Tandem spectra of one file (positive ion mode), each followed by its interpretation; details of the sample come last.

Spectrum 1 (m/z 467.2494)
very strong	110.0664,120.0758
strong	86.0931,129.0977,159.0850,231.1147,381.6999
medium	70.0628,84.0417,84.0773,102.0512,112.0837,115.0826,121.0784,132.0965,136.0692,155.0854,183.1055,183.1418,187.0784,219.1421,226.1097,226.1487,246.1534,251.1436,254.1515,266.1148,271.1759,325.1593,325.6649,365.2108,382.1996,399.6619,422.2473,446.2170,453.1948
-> By mass alone: 155.0854 C12H11+. Retention 4.0 min.

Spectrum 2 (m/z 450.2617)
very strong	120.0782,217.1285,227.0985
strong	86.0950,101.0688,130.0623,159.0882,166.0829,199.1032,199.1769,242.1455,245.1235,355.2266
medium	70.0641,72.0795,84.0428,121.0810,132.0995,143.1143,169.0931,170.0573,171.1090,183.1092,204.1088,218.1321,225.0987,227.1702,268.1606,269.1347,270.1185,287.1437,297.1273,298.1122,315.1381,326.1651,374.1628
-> Ion formula probably C21H41NO7P+. The call may need more than this one scan. Retention 4.1 min.

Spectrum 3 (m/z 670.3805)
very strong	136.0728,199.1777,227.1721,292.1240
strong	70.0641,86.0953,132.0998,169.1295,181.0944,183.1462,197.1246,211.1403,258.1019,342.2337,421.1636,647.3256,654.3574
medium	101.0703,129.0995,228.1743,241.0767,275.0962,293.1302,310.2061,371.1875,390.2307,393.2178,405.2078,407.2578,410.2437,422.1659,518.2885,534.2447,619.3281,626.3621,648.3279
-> Ion formula probably C34H56NO12+. The call may need more than this one scan. Retention 4.6 min.

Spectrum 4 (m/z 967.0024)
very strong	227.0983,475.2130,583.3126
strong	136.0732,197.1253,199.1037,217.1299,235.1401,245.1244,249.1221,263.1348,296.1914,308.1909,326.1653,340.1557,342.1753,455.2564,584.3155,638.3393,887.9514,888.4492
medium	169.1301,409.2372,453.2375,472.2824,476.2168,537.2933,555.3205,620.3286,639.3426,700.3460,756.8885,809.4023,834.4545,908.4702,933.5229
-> Not annotated. Retention 4.8 min.

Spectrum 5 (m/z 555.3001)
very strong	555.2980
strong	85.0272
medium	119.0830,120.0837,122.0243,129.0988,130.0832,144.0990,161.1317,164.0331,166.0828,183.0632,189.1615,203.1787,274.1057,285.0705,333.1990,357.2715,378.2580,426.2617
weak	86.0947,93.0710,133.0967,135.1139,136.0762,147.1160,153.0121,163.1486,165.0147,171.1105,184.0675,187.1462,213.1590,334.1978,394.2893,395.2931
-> By mass alone: 163.1486 C12H19+, 136.0762 C8H10NO+. Retention 5.3 min.

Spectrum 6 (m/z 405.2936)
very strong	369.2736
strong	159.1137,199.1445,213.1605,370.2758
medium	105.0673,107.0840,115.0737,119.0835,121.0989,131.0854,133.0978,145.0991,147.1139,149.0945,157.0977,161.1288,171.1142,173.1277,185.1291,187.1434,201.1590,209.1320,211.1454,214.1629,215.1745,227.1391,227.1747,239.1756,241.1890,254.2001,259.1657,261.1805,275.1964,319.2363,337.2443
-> By mass alone: 161.1288 C7H17N2O2+, 157.0977 C7H13N2O2+, 133.0978 C5H13N2O2+, 131.0854 C10H11+. Retention 6.0 min.

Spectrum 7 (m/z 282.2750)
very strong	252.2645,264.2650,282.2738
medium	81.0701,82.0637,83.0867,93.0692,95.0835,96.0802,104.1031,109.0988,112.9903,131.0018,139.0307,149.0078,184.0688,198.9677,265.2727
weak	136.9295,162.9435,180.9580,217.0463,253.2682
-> Losses from the precursor: H2O to 264.2650, CH2O to 252.2645. By mass alone: 81.0701 C6H9+. Retention 6.3 min.

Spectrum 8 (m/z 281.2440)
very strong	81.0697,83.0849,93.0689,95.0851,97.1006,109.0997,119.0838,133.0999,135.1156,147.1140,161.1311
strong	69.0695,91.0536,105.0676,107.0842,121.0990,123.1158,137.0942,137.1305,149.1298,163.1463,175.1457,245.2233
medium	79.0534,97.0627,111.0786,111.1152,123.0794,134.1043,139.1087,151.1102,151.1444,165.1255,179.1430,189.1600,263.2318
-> Losses from the precursor: 2 H2O to 245.2233. By mass alone: 81.0697 C6H9+, 69.0695 C5H9+. Retention 6.8 min.

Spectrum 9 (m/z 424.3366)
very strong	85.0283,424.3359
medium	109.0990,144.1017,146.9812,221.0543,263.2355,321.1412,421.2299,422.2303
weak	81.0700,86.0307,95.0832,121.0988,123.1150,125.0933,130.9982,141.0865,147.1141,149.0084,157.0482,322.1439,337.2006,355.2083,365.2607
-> By mass alone: 144.1017 C7H14NO2+, 85.0283 C4H5O2+, 81.0700 C6H9+. Retention 6.8 min.

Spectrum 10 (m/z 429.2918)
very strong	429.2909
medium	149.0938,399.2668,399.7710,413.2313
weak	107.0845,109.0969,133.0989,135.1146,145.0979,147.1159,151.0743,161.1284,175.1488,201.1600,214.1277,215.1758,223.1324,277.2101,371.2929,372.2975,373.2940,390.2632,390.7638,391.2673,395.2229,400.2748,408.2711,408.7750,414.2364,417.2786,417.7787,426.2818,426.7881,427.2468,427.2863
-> By mass alone: 161.1284 C7H17N2O2+, 145.0979 C6H13N2O2+. Retention 7.0 min.

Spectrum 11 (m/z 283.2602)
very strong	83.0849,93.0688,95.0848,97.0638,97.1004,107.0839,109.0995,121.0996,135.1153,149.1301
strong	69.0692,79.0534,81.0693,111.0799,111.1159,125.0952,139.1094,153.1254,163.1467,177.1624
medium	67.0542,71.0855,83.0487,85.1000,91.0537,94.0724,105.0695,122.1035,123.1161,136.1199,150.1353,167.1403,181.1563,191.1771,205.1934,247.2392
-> Losses from the precursor: 2 H2O to 247.2392. By mass alone: 71.0855 C5H11+, 67.0542 C5H7+. Retention 7.2 min.

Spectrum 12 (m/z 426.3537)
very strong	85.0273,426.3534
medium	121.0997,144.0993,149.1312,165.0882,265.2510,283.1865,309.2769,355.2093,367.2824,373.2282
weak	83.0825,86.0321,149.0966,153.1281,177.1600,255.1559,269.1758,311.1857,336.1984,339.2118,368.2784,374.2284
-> By mass alone: 153.1281 C10H17O+, 149.0966 C10H13O+. Retention 7.3 min.

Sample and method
Species: Mus musculus
Mass spectrometer: impact
Sample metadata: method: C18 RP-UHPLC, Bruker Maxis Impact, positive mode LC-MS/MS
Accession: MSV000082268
